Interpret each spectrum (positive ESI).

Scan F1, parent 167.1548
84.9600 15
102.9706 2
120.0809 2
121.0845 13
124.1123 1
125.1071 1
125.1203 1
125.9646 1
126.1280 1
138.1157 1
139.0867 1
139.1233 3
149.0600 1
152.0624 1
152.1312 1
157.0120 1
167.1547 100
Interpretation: Best ion formula, uncertain: C10H19N2+. The call may need more than this one scan. Retention time: 9.0 min.

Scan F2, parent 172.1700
56.9653 1
57.0705 6 C4H9+
69.0706 1 C5H9+
71.0861 3 C5H11+
72.0813 2 C4H10N+
74.0605 6 C3H8NO+ (loss of C7H14)
85.0480 1
88.0759 22 C4H10NO+ (loss of C6H12)
89.9402 1
100.1123 5 C6H14N+ (loss of C4H8O)
101.1157 7
102.0916 12 C5H12NO+ (loss of C5H10)
113.1074 1
114.1110 1
116.1073 3 C6H14NO+ (loss of C4H8)
130.9667 3
131.0536 2
142.1468 2
143.1506 5
148.9773 3
149.0122 1
172.1699 100 precursor
Interpretation: C10H22NO+; most likely C10H21NO as [M+H]+. No structure assigned. A better scan would help confirm this. Retention time: 9.4 min.
Possible structures for C10H21NO [M+H]+ (probability): Decanamide, CCCCCCCCCC(N)=O, p=0.39; something else, p=0.61

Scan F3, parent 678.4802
55.9053 5
57.0706 16 C4H9+
71.0862 26 C5H11+
85.1017 24 C6H13+
87.0444 21 C4H7O2+
89.0600 100 C4H9O2+
121.0658 16 C8H9O+
133.0863 58 C6H13O3+
147.0810 8 C10H11O+
165.0919 14 C10H13O2+
177.1125 10 C8H17O4+
247.2067 26 C17H27O+
291.2330 18 C19H31O2+
299.9787 7
328.2909 7
Interpretation: Tentatively CC(C)CCCCCCc1ccc(OCCOCCOCCOCCOCCOCCOCCOCCOCCOCCO)cc1 or a related isomer (C35H64O11, [M+NH4]+). Class: Phenol ethers. Retention time: 11.3 min.
Possible structures for C35H64O11 [M+NH4]+ (probability): CCCCCCCCCc1ccc(OCCOCCOCCOCCOCCOCCOCCOCCOCCOCCO)cc1, p=0.29; CCCCCCC(C)(C)c1ccc(OCCOCCOCCOCCOCCOCCOCCOCCOCCOCCO)cc1, p=0.14; CC(C)C(C)CC(C)(C)c1ccc(OCCOCCOCCOCCOCCOCCOCCOCCOCCOCCO)cc1, p=0.06; CC(C)CCCCCCc1ccc(OCCOCCOCCOCCOCCOCCOCCOCCOCCOCCO)cc1, p=0.03; something else, p=0.48

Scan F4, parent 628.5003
59.9151 6
89.0600 100 C4H9O2+
133.0862 58 C6H13O3+
177.1127 12 C8H17O4+
191.8916 7
423.7489 8
Interpretation: Tentatively CCCCCCCCCCCCCCOCCOCCOCCOCCOCCOCCOCCOCCOCCO or a related isomer (C32H66O10, [M+NH4]+). Class: Organooxygen compounds. Retention time: 11.4 min.
Possible structures for C32H66O10 [M+NH4]+ (probability): CCCCCCCCCCCCCCOCCOCCOCCOCCOCCOCCOCCOCCOCCO, p=0.65; something else, p=0.35

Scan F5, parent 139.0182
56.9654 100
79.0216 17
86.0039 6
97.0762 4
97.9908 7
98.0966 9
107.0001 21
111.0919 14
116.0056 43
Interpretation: Reads as calcium adduct ion (CaC4H7N2O+). Retention time: 9.3 min.

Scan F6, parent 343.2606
95.0856 8 C7H11+
105.0339 4 C7H5O+
107.0857 6 C8H11+
122.0966 23 C8H12N+
136.0759 16 C8H10NO+
141.0911 14 C8H13O2+
150.0916 9 C9H12NO+
154.0865 5 C8H12NO2+
163.0757 5 C10H11O2+
168.1022 39 C9H14NO2+
178.0864 8 C10H12NO2+
186.1138 5 C9H16NO3+
196.0972 100
214.1079 40 C10H16NO4+
252.1602 14
Interpretation: C18H35N2O4+; most likely C18H31NO4 as [M+NH4]+. No structure assigned. Retention time: 11.2 min.

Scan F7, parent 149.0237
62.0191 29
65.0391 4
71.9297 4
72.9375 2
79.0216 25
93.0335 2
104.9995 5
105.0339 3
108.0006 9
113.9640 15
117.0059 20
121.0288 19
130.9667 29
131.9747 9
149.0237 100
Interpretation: Composition C8H5O3+; not identified further. Possibly formed in the source. Retention time: 11.2 min.

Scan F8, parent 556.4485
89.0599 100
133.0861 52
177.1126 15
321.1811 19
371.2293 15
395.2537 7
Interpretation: Small ions: 133.0861 C6H13O3+, 89.0599 C4H9O2+. Retention time: 11.4 min.

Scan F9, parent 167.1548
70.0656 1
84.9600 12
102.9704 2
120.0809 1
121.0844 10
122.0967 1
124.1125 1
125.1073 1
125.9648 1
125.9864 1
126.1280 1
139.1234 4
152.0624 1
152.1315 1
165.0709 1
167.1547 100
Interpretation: Best ion formula, uncertain: C10H19N2+. The call may need more than this one scan. Retention time: 9.6 min.

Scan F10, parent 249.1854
57.0705 12 C4H9+ (piece *C(C)(C)C)
137.0599 10 C8H9O2+
193.1227 59 C12H17O2+ (piece *c1cc(C(C)=O)cc(C(C)(C)C)c1O)
249.1854 100 precursor
Interpretation: [M+H]+ of C16H24O2, probably 3',5'-Bis(tert-butyl)-4'-hydroxyacetophenone, CC(=O)c1cc(C(C)(C)C)c(O)c(C(C)(C)C)c1. Retention time: 11.0 min.
Possible structures for C16H24O2 [M+H]+ (probability): 3',5'-Bis(tert-butyl)-4'-hydroxyacetophenone, CC(=O)c1cc(C(C)(C)C)c(O)c(C(C)(C)C)c1, p=0.76; 1-(3,5-ditert-butyl-2-hydroxyphenyl)ethanone, CC(=O)c1cc(C(C)(C)C)cc(C(C)(C)C)c1O, p=0.03; 7-tert-butyl-2,2,8-trimethyl-3,4-dihydrochromen-6-ol, Cc1c2c(cc(O)c1C(C)(C)C)CCC(C)(C)O2, p=0.03; something else, p=0.18

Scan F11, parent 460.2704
95.0494 5 C6H7O+
113.0599 16 C6H9O2+
119.0858 6 C9H11+
131.0706 5 C6H11O3+
133.0651 100 C9H9O+
263.1284 11 C15H19O4+
281.1393 16 C15H21O5+
Interpretation: Best ion formula, uncertain: C26H38NO6+. Retention time: 10.7 min.

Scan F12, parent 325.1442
91.0548 6 C7H7+
105.0341 4 C7H5O+
129.0704 8 C10H9+
167.0859 42 C13H11+
176.1073 20
178.0791 9
179.0860 30 C14H11+
195.0808 46 C14H11O+
205.0651 26 C15H9O+
223.0759 92 C15H11O2+
233.0603 100
251.0719 48 C16H11O3+ (loss of C4H10O)
251.1080 40 C17H15O2+ (loss of C3H6O2)
279.1036 5
281.1653 17
296.1899 8
Interpretation: C20H21O4+; most likely C20H20O4 as [M+H]+. No structure assigned. Retention time: 11.0 min.
Possible structures for C20H20O4 [M+H]+ (probability): diethyl (E)-2,3-diphenylbut-2-enedioate, CCOC(=O)C(=C(C(=O)OCC)c1ccccc1)c1ccccc1, p=0.34; something else, p=0.66

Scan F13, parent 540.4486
89.0600 100
133.0862 69
134.0896 4
177.1127 19
239.1501 6 C10H23O6+
327.2026 57 C14H31O8+
540.4501 8 precursor
Interpretation: Tentatively CCCCCCCCCCCCCCOCCOCCOCCOCCOCCOCCOCCO or a related isomer (C28H58O8, [M+NH4]+). Class: Organooxygen compounds. Retention time: 11.4 min.
Possible structures for C28H58O8 [M+NH4]+ (probability): CCCCCCCCCCCCCCOCCOCCOCCOCCOCCOCCOCCO, p=0.60; something else, p=0.40

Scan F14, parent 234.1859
57.0705 67 C4H9+
122.0603 100 C7H8NO+
234.1855 18 precursor
Interpretation: C15H24NO+; most likely C15H23NO as [M+H]+. No structure assigned. Retention time: 10.9 min.

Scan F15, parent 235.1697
57.0704 13 C4H9+ (piece *C(C)(C)C)
170.9556 1
179.1071 20 C11H15O2+ (piece *c1cc(C=O)cc(C(C)(C)C)c1O)
235.1698 100 precursor
Interpretation: [M+H]+ of C15H22O2, probably 3,5-Ditert-butyl-4-hydroxybenzaldehyde, CC(C)(C)c1cc(C=O)cc(C(C)(C)C)c1O. Retention time: 11.0 min.
Possible structures for C15H22O2 [M+H]+ (probability): 3,5-Ditert-butyl-4-hydroxybenzaldehyde, CC(C)(C)c1cc(C=O)cc(C(C)(C)C)c1O, p=0.88; 3,5-Di-tert-butylsalicylaldehyde, CC(C)(C)c1cc(C=O)c(O)c(C(C)(C)C)c1, p=0.06; something else, p=0.06

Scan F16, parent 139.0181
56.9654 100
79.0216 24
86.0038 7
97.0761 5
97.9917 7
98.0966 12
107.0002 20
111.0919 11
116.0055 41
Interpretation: Reads as calcium adduct ion (CaC4H7N2O+). Retention time: 10.1 min.

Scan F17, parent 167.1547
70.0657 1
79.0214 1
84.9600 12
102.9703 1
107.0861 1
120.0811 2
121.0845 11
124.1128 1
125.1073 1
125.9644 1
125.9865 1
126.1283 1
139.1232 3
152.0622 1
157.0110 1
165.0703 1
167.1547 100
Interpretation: Best ion formula, uncertain: C10H19N2+. The call may need more than this one scan. Retention time: 10.0 min.

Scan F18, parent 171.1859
72.0812 12 C4H10N+ (loss of C6H13N)
84.0447 19
86.0968 6 C5H12N+ (loss of C5H11N)
100.1123 100 C6H14N+ (loss of C4H9N)
113.1075 15 C6H13N2+ (loss of C4H10)
130.0502 25
142.1468 61
171.1860 17 precursor
Interpretation: C10H23N2+; most likely C10H22N2 as [M+H]+. No structure assigned. Retention time: 10.5 min.

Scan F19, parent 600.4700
87.0444 7 C4H7O2+
89.0599 100 C4H9O2+
133.0862 64 C6H13O3+
177.1126 12 C8H17O4+
384.0732 4
415.2542 9 C18H39O10+
470.7223 5
471.1204 4
Interpretation: Likely Polidocanol, CCCCCCCCCCCCOCCOCCOCCOCCOCCOCCOCCOCCOCCO or a close isomer (C30H62O10, [M+NH4]+). Class: Organooxygen compounds. Retention time: 11.4 min.
Possible structures for C30H62O10 [M+NH4]+ (probability): Polidocanol, CCCCCCCCCCCCOCCOCCOCCOCCOCCOCCOCCOCCOCCO, p=0.85; something else, p=0.15

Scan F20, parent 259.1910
55.0548 10 C4H7+
57.0705 22 C4H9+
71.0859 24 C5H11+
83.0494 15 C5H7O+
101.0599 78 C5H9O2+
111.0443 100 C6H7O2+
129.0548 96 C6H9O3+
147.0654 51 C6H11O4+
Interpretation: Likely Mono(2-ethylhexyl) adipate, CCCCC(CC)COC(=O)CCCCC(=O)O or a close isomer (C14H26O4, [M+H]+). Class: Fatty Acyls. Retention time: 10.8 min.
Possible structures for C14H26O4 [M+H]+ (probability): Mono(2-ethylhexyl) adipate, CCCCC(CC)COC(=O)CCCCC(=O)O, p=0.40; Diisobutyl adipate, CC(C)COC(=O)CCCCC(=O)OCC(C)C, p=0.04; something else, p=0.56

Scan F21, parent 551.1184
149.0237 66 C8H5O3+ (piece *C(=O)c1ccc(C(=O)O)cc1)
193.0500 100 C10H9O4+ (piece *CCOC(=O)c1ccc(C(=O)O)cc1)
385.0933 14 C20H17O8+ (piece *CCOC(=O)c1ccc(C(=O)OCCOC(=O)c2ccc(C(=O)O)cc2)cc1)
Interpretation: [M+H]+ of C28H22O12, probably O=C(O)c1ccc(C(=O)OCCOC(=O)c2ccc(C(=O)OCCOC(=O)c3ccc(C(=O)O)cc3)cc2)cc1. Class: Carboxylic acids and derivatives. Retention time: 10.3 min.
Possible structures for C28H22O12 [M+H]+ (probability): O=C(O)c1ccc(C(=O)OCCOC(=O)c2ccc(C(=O)OCCOC(=O)c3ccc(C(=O)O)cc3)cc2)cc1, p=0.74; something else, p=0.26

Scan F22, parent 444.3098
55.0549 23 C4H7+
57.0705 36 C4H9+
59.0498 6 C3H7O+
83.0858 21 C6H11+
98.9846 9 H4O4P+
101.0962 20 C6H13O+
143.0107 9 C2H8O5P+
199.0735 100 C6H16O5P+
299.1627 70 C12H28O6P+
399.2506 33 C18H40O7P+ (loss of C2H7N)
Interpretation: C20H47NO7P+; most likely C20H43O7P as [M+NH4]+. No structure assigned. Class: Organic phosphoric acids and derivatives. Retention time: 11.1 min.

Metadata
Organism or sample type: Bacteroides thetaiotaomicron
Instrument: Q Exactive
Preparation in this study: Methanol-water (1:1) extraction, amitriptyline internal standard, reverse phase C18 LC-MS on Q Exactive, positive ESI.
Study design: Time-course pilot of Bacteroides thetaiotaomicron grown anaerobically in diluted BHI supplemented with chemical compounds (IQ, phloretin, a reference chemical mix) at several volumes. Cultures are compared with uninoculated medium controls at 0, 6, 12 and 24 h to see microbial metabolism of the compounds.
Dose: 50 uL
Setting: anaerobic
Method: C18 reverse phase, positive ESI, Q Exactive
Material: culture supernatant
Time: 24 h
Extract: methanol-water (1:1)
Strain: VPI-5482
Treatment: reference chemical mix
Medium: diluted BHI
Data set: Bacteroides thetaiotaomicron
